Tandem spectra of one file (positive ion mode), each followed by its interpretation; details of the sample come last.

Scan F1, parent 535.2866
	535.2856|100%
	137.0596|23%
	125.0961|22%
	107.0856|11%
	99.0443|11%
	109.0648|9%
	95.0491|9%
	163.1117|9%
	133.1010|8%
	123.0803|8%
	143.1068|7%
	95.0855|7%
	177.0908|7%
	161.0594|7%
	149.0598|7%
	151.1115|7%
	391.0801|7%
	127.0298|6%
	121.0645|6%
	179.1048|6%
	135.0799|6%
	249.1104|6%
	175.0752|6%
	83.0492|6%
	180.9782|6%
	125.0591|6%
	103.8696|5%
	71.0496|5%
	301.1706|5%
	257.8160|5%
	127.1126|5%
Low-mass fragments fit 163.1117 C11H15O+, 151.1115 C10H15O+, 143.1068 C8H15O2+, 133.1010 C10H13+, 121.0645 C8H9O+, 109.0648 C7H9O+, 107.0856 C8H11+, 99.0443 C5H7O2+, 95.0855 C7H11+, 95.0491 C6H7O+, 83.0492 C5H7O+, 71.0496 C4H7O+. Tentative formulas, best first: C27H44NaO9+, score 0.17. Eluted at 3.8 min.

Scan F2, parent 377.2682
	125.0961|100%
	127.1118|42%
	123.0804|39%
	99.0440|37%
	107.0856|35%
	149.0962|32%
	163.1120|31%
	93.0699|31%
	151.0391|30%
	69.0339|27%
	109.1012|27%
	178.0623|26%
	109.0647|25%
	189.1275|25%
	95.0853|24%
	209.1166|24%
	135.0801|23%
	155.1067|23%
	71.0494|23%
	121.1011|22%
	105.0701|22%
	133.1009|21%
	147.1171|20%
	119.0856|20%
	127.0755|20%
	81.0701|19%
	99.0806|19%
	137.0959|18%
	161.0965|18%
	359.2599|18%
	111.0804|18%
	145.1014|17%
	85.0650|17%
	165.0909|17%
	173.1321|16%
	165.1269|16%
Ion formula C23H37O4+; adduct and structure open. A better scan would help confirm this. Eluted at 3.7 min.
Assigned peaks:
  69.0339 C4H5O+
  71.0494 C4H7O+
  81.0701 C6H9+
  85.0650 C5H9O+
  93.0699 C7H9+
  95.0853 C7H11+
  99.0440 C5H7O2+
  99.0806 C6H11O+
  105.0701 C8H9+
  107.0856 C8H11+
  109.0647 C7H9O+
  109.1012 C8H13+
  111.0804 C7H11O+
  119.0856 C9H11+
  127.0755 C7H11O2+
  127.1118 C8H15O+
  133.1009 C10H13+
  137.0959 C9H13O+
  145.1014 C11H13+
  147.1171 C11H15+
  149.0962 C10H13O+
  151.0391 C8H7O3+
  155.1067 C9H15O2+
  161.0965 C11H13O+
  163.1120 C11H15O+
  165.0909 C10H13O2+
  165.1269 C11H17O+
  173.1321 C13H17+
  178.0623 C10H10O3+•
  189.1275 C13H17O+
  209.1166 C12H17O3+

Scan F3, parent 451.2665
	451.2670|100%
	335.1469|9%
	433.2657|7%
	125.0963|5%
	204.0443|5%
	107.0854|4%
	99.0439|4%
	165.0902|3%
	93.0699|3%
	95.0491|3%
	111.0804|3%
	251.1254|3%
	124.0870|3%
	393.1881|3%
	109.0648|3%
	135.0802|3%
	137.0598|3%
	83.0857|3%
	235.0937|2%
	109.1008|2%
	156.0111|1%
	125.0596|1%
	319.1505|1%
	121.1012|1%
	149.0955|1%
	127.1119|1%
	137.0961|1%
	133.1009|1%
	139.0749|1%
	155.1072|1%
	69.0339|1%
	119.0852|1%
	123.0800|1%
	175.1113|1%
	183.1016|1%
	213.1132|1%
Low-mass fragments fit 137.0961 C9H13O+, 137.0598 C8H9O2+, 133.1009 C10H13+, 127.1119 C8H15O+, 125.0596 C7H9O2+, 124.0870 C6H10N3+, 119.0852 C9H11+, 111.0804 C7H11O+, 109.1008 C8H13+, 109.0648 C7H9O+, 107.0854 C8H11+, 99.0439 C5H7O2+, 95.0491 C6H7O+, 93.0699 C7H9+, 83.0857 C6H11+, 69.0339 C4H5O+. Eluted at 3.7 min.

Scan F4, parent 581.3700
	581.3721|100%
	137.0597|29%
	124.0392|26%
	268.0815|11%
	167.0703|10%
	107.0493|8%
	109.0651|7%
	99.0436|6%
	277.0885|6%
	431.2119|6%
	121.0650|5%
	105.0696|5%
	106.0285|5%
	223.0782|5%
Low-mass fragments fit 167.0703 C9H11O3+, 137.0597 C8H9O2+, 124.0392 C6H6NO2+, 121.0650 C8H9O+, 109.0651 C7H9O+, 107.0493 C7H7O+, 105.0696 C8H9+, 99.0436 C5H7O2+. Eluted at 3.7 min.

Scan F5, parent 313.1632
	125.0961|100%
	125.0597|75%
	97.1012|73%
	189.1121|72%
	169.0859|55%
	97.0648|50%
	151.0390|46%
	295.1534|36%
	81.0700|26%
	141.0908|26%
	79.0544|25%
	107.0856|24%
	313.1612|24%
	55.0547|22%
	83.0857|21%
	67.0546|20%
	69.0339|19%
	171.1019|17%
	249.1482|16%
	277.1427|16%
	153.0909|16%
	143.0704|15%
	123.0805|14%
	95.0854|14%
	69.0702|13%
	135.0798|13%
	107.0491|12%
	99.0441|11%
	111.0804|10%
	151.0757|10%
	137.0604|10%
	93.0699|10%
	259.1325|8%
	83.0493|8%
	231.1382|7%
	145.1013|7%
Likely formula C16H24O6 ([M+H]+, ion C16H25O6+). Eluted at 3.8 min.
Assigned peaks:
  55.0547 C4H7+
  67.0546 C5H7+
  69.0339 C4H5O+
  69.0702 C5H9+
  79.0544 C6H7+
  81.0700 C6H9+
  83.0493 C5H7O+
  83.0857 C6H11+
  93.0699 C7H9+
  95.0854 C7H11+
  97.0648 C6H9O+
  97.1012 C7H13+
  99.0441 C5H7O2+
  107.0491 C7H7O+
  107.0856 C8H11+
  111.0804 C7H11O+
  125.0597 C7H9O2+
  137.0604 C8H9O2+
  141.0908 C8H13O2+
  143.0704 C7H11O3+
  145.1013 C11H13+
  151.0390 C8H7O3+
  151.0757 C9H11O2+
  153.0909 C9H13O2+
  169.0859 C9H13O3+
  171.1019 C9H15O3+
  189.1121 C9H17O4+
  231.1382 C15H19O2+
  249.1482 C15H21O3+
  259.1325 C16H19O3+
  277.1427 C16H21O4+
  295.1534 C16H23O5+
  313.1612 precursor

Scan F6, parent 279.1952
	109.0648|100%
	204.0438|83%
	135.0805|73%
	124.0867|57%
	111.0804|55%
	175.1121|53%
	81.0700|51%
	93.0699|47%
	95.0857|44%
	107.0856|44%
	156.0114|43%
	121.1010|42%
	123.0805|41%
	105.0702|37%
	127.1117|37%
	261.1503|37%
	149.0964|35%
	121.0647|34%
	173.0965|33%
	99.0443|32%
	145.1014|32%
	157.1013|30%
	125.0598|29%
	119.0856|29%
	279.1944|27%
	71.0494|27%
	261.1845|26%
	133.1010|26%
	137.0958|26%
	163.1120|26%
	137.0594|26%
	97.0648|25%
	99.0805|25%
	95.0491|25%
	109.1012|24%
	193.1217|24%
Likely formula C17H26O3 ([M+H]+, ion C17H27O3+). Eluted at 3.8 min.
Assigned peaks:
  71.0494 C4H7O+
  81.0700 C6H9+
  93.0699 C7H9+
  95.0491 C6H7O+
  95.0857 C7H11+
  97.0648 C6H9O+
  99.0443 C5H7O2+
  99.0805 C6H11O+
  105.0702 C8H9+
  107.0856 C8H11+
  109.0648 C7H9O+
  109.1012 C8H13+
  111.0804 C7H11O+
  119.0856 C9H11+
  121.0647 C8H9O+
  125.0598 C7H9O2+
  127.1117 C8H15O+
  133.1010 C10H13+
  137.0594 C8H9O2+
  137.0958 C9H13O+
  145.1014 C11H13+
  149.0964 C10H13O+
  163.1120 C11H15O+
  175.1121 C12H15O+
  193.1217 C12H17O2+
  261.1845 C17H25O2+
  279.1944 precursor

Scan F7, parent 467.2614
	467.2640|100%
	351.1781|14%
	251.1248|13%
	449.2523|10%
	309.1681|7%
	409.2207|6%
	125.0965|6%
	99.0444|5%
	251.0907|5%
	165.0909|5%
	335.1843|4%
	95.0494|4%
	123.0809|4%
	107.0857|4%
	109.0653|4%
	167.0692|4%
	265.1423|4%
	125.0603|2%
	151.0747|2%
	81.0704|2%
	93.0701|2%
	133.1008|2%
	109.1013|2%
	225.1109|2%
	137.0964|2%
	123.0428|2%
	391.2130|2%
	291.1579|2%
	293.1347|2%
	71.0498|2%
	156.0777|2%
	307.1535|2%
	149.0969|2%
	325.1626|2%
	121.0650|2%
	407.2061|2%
Tentative composition C23H40NaO8+. A better scan would help confirm this. Eluted at 3.7 min.
Assigned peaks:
  71.0498 C4H7O+
  81.0704 C6H9+
  93.0701 C7H9+
  95.0494 C6H7O+
  99.0444 C5H7O2+
  107.0857 C8H11+
  109.0653 C7H9O+
  109.1013 C8H13+
  121.0650 C8H9O+
  125.0603 C7H9O2+
  133.1008 C10H13+
  137.0964 C9H13O+
  149.0969 C10H13O+
  151.0747 C9H11O2+
  165.0909 C10H13O2+
  251.0907 C13H15O5+
  251.1248 C12H20NaO4+
  309.1681 C15H26NaO5+
  325.1626 C15H26NaO6+
  351.1781 C17H28NaO6+
  409.2207 C20H34NaO7+
  449.2523 C23H38NaO7+
  467.2640 precursor

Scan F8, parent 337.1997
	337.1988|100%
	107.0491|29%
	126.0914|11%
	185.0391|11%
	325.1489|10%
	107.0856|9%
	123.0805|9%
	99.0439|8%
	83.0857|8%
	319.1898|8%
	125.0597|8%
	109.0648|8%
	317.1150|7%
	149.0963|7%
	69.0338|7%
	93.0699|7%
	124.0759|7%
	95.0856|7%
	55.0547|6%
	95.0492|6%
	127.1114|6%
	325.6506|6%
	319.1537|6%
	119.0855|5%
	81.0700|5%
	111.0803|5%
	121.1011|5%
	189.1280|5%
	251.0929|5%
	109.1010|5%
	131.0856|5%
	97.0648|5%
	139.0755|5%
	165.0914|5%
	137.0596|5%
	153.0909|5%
Precursor loses H2O to 319.1898. Low-mass fragments fit 165.0914 C10H13O2+, 149.0963 C10H13O+, 139.0755 C8H11O2+, 137.0596 C8H9O2+, 131.0856 C10H11+, 127.1114 C8H15O+, 126.0914 C7H12NO+, 125.0597 C7H9O2+, 124.0759 C7H10NO+, 119.0855 C9H11+, 111.0803 C7H11O+, 109.1010 C8H13+, 109.0648 C7H9O+, 107.0856 C8H11+, 107.0491 C7H7O+, 99.0439 C5H7O2+, 97.0648 C6H9O+, 95.0856 C7H11+, 95.0492 C6H7O+, 93.0699 C7H9+, 83.0857 C6H11+, 81.0700 C6H9+, 69.0338 C4H5O+. Eluted at 3.8 min.

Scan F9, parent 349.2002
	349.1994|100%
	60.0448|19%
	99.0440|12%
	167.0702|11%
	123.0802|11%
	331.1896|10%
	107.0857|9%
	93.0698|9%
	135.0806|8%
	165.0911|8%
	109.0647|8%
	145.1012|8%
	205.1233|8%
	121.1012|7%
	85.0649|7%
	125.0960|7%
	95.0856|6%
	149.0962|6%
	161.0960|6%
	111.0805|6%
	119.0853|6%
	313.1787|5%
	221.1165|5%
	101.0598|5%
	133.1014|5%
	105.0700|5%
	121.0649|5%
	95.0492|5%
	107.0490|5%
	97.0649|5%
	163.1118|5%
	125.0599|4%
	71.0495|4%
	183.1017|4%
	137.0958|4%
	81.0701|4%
Ion formula C20H29O5+; adduct and structure open. A better scan would help confirm this. Eluted at 3.7 min.
Assigned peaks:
  71.0495 C4H7O+
  81.0701 C6H9+
  85.0649 C5H9O+
  93.0698 C7H9+
  95.0492 C6H7O+
  95.0856 C7H11+
  97.0649 C6H9O+
  99.0440 C5H7O2+
  101.0598 C5H9O2+
  105.0700 C8H9+
  107.0490 C7H7O+
  107.0857 C8H11+
  109.0647 C7H9O+
  111.0805 C7H11O+
  119.0853 C9H11+
  121.0649 C8H9O+
  125.0599 C7H9O2+
  133.1014 C10H13+
  137.0958 C9H13O+
  145.1012 C11H13+
  149.0962 C10H13O+
  161.0960 C11H13O+
  163.1118 C11H15O+
  165.0911 C10H13O2+
  167.0702 C9H11O3+
  183.1017 C10H15O3+
  205.1233 C13H17O2+
  221.1165 C13H17O3+
  331.1896 C20H27O4+
  349.1994 precursor

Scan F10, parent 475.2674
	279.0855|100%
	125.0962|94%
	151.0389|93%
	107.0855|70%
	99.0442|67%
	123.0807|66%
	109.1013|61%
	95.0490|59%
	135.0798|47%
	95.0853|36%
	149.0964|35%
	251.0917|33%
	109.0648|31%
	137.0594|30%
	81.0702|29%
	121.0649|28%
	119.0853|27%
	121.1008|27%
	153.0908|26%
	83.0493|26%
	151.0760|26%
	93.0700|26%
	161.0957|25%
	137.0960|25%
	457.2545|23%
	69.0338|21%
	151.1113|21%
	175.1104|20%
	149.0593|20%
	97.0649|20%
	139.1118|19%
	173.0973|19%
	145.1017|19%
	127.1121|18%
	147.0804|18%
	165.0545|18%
Tentative formulas, best first: C27H39O7+, score 0.79. Assuming C27H39O7+: peaks explained: 279.0855 C14H15O6+, 251.0917 C13H15O5+, 165.0545 C9H9O3+, 161.0957 C11H13O+, 153.0908 C9H13O2+, 151.1113 C10H15O+, 151.0760 C9H11O2+, 151.0389 C8H7O3+, 149.0964 C10H13O+, 149.0593 C9H9O2+, 147.0804 C10H11O+, 145.1017 C11H13+, 139.1118 C9H15O+, 137.0960 C9H13O+, 137.0594 C8H9O2+, 127.1121 C8H15O+, 121.0649 C8H9O+, 119.0853 C9H11+, 109.1013 C8H13+, 109.0648 C7H9O+, 107.0855 C8H11+, 99.0442 C5H7O2+, 97.0649 C6H9O+, 95.0853 C7H11+, 95.0490 C6H7O+, 93.0700 C7H9+, 83.0493 C5H7O+, 81.0702 C6H9+, 69.0338 C4H5O+. Eluted at 3.7 min.

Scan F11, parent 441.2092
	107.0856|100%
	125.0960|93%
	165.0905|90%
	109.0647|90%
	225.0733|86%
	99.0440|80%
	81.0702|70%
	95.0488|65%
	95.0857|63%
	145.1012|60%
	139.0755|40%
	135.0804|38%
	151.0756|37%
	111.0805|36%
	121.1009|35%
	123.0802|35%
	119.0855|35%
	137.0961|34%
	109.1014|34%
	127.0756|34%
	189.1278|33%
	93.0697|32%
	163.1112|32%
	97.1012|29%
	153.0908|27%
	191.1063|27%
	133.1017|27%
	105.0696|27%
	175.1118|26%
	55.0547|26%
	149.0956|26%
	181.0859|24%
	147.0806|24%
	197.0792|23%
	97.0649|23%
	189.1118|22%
Low-mass fragments fit 151.0756 C9H11O2+, 149.0956 C10H13O+, 145.1012 C11H13+, 139.0755 C8H11O2+, 137.0961 C9H13O+, 127.0756 C7H11O2+, 119.0855 C9H11+, 111.0805 C7H11O+, 109.1014 C8H13+, 109.0647 C7H9O+, 107.0856 C8H11+, 105.0696 C8H9+, 99.0440 C5H7O2+, 97.1012 C7H13+, 97.0649 C6H9O+, 95.0857 C7H11+, 95.0488 C6H7O+, 93.0697 C7H9+, 81.0702 C6H9+, 55.0547 C4H7+. Tentative formulas, best first: C26H33O4S+, score 0.33; C20H34NaO9+, score 0.33. Eluted at 3.8 min.

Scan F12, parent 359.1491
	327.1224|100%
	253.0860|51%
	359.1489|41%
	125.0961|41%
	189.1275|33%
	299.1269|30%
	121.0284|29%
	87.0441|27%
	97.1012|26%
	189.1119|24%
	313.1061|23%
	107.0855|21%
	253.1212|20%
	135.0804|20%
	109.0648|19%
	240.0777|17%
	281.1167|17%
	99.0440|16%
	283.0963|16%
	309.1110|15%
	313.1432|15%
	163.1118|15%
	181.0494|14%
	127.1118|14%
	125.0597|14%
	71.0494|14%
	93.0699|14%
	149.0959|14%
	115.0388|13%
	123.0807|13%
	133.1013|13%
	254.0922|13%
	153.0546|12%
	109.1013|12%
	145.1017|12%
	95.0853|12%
Tentative composition C20H23O6+. Eluted at 3.8 min.
Structure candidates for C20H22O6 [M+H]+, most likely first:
  pinoresinol, COc1cc(C2OCC3C(c4ccc(O)c(OC)c4)OCC23)ccc1O 8%
  Columbin, CC12CC(c3ccoc3)OC(=O)C1CCC1(C)C2C2C=CC1(O)C(=O)O2 5%
  not listed 87%
Assigned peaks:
  71.0494 C4H7O+
  87.0441 C4H7O2+
  93.0699 C7H9+
  95.0853 C7H11+
  97.1012 C7H13+
  99.0440 C5H7O2+
  107.0855 C8H11+
  109.0648 C7H9O+
  109.1013 C8H13+
  115.0388 C5H7O3+
  121.0284 C7H5O2+
  125.0597 C7H9O2+
  127.1118 C8H15O+
  133.1013 C10H13+
  145.1017 C11H13+
  149.0959 C10H13O+
  153.0546 C8H9O3+
  163.1118 C11H15O+
  181.0494 C9H9O4+
  189.1119 C9H17O4+
  189.1275 C13H17O+
  240.0777 C15H12O3+•
  253.0860 C16H13O3+
  281.1167 C18H17O3+
  283.0963 C17H15O4+
  299.1269 C18H19O4+
  313.1061 C18H17O5+
  313.1432 C19H21O4+
  327.1224 C19H19O5+
  359.1489 precursor

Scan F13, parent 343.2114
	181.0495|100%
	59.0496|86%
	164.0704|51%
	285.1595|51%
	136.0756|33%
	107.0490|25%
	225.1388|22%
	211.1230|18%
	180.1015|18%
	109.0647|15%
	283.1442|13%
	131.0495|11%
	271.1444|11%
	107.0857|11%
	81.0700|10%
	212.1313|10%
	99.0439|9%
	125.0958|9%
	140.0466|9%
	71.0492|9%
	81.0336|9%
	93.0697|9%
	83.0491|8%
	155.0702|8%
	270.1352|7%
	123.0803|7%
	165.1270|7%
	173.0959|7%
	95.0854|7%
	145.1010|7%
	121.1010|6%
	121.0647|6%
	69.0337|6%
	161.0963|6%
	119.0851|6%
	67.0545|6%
Likely formula C18H30O6 ([M+H]+, ion C18H31O6+). A better scan would help confirm this. Eluted at 3.8 min.
Assigned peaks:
  59.0496 C3H7O+
  67.0545 C5H7+
  69.0337 C4H5O+
  71.0492 C4H7O+
  81.0336 C5H5O+
  81.0700 C6H9+
  83.0491 C5H7O+
  93.0697 C7H9+
  95.0854 C7H11+
  99.0439 C5H7O2+
  107.0490 C7H7O+
  107.0857 C8H11+
  109.0647 C7H9O+
  119.0851 C9H11+
  121.0647 C8H9O+
  131.0495 C9H7O+
  145.1010 C11H13+
  155.0702 C8H11O3+
  161.0963 C11H13O+
  165.1270 C11H17O+
  173.0959 C12H13O+
  181.0495 C9H9O4+

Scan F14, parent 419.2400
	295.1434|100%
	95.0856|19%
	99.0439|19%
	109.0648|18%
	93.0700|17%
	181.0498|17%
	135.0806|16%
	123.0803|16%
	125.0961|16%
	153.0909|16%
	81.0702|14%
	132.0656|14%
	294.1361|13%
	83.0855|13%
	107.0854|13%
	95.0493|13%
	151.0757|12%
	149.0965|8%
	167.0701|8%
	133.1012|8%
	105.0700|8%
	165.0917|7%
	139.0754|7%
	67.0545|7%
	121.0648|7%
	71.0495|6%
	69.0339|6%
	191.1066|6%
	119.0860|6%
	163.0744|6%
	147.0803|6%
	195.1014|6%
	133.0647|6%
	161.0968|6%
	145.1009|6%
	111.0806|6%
Tentative composition C22H36NaO6+. A better scan would help confirm this. Eluted at 3.8 min.
Assigned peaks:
  67.0545 C5H7+
  69.0339 C4H5O+
  71.0495 C4H7O+
  81.0702 C6H9+
  83.0855 C6H11+
  93.0700 C7H9+
  95.0493 C6H7O+
  95.0856 C7H11+
  99.0439 C5H7O2+
  105.0700 C8H9+
  107.0854 C8H11+
  109.0648 C7H9O+
  111.0806 C7H11O+
  119.0860 C9H11+
  121.0648 C8H9O+
  133.0647 C9H9O+
  133.1012 C10H13+
  139.0754 C8H11O2+
  145.1009 C11H13+
  147.0803 C10H11O+
  149.0965 C10H13O+
  151.0757 C9H11O2+
  153.0909 C9H13O2+
  161.0968 C11H13O+
  163.0744 C10H11O2+
  165.0917 C10H13O2+
  167.0701 C9H11O3+
  181.0498 C9H9O4+
  191.1066 C12H15O2+
  195.1014 C11H15O3+

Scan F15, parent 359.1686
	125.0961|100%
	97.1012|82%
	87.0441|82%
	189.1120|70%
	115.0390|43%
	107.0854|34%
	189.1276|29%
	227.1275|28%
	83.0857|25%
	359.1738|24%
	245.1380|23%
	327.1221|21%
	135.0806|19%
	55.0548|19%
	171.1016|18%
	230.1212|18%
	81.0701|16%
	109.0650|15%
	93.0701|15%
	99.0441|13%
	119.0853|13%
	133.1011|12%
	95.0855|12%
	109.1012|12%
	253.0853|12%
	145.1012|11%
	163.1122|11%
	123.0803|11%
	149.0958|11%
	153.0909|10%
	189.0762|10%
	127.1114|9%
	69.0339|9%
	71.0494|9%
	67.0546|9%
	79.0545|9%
Tentative composition C17H27O8+. Eluted at 3.7 min.
Assigned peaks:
  55.0548 C4H7+
  67.0546 C5H7+
  69.0339 C4H5O+
  71.0494 C4H7O+
  79.0545 C6H7+
  81.0701 C6H9+
  83.0857 C6H11+
  87.0441 C4H7O2+
  93.0701 C7H9+
  95.0855 C7H11+
  97.1012 C7H13+
  99.0441 C5H7O2+
  107.0854 C8H11+
  109.0650 C7H9O+
  109.1012 C8H13+
  115.0390 C5H7O3+
  119.0853 C9H11+
  127.1114 C8H15O+
  133.1011 C10H13+
  145.1012 C11H13+
  149.0958 C10H13O+
  153.0909 C9H13O2+
  163.1122 C11H15O+
  171.1016 C9H15O3+
  189.0762 C8H13O5+
  189.1120 C9H17O4+
  189.1276 C13H17O+
  227.1275 C12H19O4+
  245.1380 C12H21O5+
  359.1738 precursor

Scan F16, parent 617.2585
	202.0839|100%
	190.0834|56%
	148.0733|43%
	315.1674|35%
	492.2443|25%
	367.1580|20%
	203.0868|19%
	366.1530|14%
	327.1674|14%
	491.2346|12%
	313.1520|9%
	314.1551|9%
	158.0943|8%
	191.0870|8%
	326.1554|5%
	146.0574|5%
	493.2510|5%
Tentative composition C30H42NaO12+. A better scan would help confirm this. Eluted at 3.8 min.
Assigned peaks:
  367.1580 C13H28NaO10+

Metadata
Source: Homo sapiens
Instrument: Q Exactive
Preparation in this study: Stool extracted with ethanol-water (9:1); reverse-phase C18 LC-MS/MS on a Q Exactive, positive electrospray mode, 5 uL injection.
Extract: ethanol-water (9:1)
Time: visit 2
Material: stool
Method: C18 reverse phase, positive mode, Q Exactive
Treatment: sleep restriction/sleep loss
Title: ONR Primary - Stool
Accession: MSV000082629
